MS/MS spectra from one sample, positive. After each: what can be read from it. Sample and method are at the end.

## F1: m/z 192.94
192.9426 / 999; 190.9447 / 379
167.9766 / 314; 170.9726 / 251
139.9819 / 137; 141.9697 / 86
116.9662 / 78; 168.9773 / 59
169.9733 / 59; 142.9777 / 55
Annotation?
Likely inorganic or metal-containing ion. Observed at 5.9 min.

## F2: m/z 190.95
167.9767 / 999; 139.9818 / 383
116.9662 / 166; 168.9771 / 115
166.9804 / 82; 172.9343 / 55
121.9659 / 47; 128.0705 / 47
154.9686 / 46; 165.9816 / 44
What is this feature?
Likely inorganic or metal-containing ion. Observed at 5.9 min.

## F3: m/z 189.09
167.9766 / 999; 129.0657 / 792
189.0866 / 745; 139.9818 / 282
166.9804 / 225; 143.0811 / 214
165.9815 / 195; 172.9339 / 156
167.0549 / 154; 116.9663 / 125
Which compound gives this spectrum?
Formula: undetermined. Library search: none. Observed at 6.0 min.

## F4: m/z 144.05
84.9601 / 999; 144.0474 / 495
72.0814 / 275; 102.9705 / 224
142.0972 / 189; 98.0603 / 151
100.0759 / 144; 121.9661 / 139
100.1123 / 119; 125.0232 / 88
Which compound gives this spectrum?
Fragments with one fitting formula: 98.0603 C5H8NO+, 72.0814 C4H10N+. Formula: undetermined. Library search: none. Observed at 5.9 min.

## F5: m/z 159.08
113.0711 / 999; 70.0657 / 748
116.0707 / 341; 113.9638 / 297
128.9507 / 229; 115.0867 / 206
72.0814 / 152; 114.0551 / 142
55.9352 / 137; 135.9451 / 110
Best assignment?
Formula: undetermined. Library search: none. Observed at 6.0 min.

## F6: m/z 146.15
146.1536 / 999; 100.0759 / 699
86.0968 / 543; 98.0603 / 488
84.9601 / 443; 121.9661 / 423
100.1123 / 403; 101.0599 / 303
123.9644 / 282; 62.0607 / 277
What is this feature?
Formula: undetermined. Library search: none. Observed at 6.0 min.

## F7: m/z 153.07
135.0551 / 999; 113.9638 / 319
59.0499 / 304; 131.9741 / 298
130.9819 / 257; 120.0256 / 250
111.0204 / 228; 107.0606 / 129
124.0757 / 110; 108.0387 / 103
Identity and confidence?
Fragments with one fitting formula: 59.0499 C3H7O+. Formula: undetermined. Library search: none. Observed at 6.0 min.

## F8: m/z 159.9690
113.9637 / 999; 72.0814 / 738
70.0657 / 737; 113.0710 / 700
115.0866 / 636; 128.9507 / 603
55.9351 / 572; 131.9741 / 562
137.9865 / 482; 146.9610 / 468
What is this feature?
Formula: undetermined. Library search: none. Observed at 6.0 min.

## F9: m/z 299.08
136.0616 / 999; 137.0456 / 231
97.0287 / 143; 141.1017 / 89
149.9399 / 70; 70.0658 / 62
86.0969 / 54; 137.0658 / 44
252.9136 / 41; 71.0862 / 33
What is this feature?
Fragments with one fitting formula: 97.0287 C5H5O2+, 86.0969 C5H12N+, 70.0658 C4H8N+. Formula: undetermined. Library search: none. Observed at 5.9 min.

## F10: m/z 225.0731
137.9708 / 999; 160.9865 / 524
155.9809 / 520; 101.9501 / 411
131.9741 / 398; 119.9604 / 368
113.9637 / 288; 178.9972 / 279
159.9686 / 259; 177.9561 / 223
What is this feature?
Formula: undetermined. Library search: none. Observed at 6.0 min.

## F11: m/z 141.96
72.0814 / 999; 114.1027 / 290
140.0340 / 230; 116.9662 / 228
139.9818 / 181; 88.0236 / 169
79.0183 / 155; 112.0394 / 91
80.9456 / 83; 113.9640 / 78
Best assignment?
Formula: undetermined. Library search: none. Observed at 5.8 min.

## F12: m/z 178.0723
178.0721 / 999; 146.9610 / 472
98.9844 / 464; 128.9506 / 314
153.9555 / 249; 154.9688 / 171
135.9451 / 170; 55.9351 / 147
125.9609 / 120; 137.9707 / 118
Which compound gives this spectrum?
Formula: undetermined. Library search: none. Observed at 6.0 min.

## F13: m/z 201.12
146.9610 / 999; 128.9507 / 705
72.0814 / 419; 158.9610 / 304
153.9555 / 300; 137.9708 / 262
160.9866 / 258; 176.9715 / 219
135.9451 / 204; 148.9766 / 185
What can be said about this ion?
Fragments with one fitting formula: 72.0814 C4H10N+. Formula: undetermined. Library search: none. Observed at 5.9 min.

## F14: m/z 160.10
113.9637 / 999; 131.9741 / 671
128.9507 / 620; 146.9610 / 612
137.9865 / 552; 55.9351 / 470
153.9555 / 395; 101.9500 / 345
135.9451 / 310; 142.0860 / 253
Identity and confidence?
Formula: undetermined. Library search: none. Observed at 5.9 min.

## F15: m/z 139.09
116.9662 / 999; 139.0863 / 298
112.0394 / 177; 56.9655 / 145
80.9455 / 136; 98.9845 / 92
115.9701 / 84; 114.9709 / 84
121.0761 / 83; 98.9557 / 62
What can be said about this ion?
Formula: undetermined. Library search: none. Observed at 6.0 min.

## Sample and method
Organism: Nostoc punctiforme
Mass spectrometer: Q Exactive
Preparation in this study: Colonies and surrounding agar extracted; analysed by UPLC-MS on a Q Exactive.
Sample: medium: BG110 agar (no nitrogen); genotype: wild type; strain: ATCC 29133 (PCC 73102); extract: colony and surrounding agar
Title: Nostoc punctiforme ATCC 29133
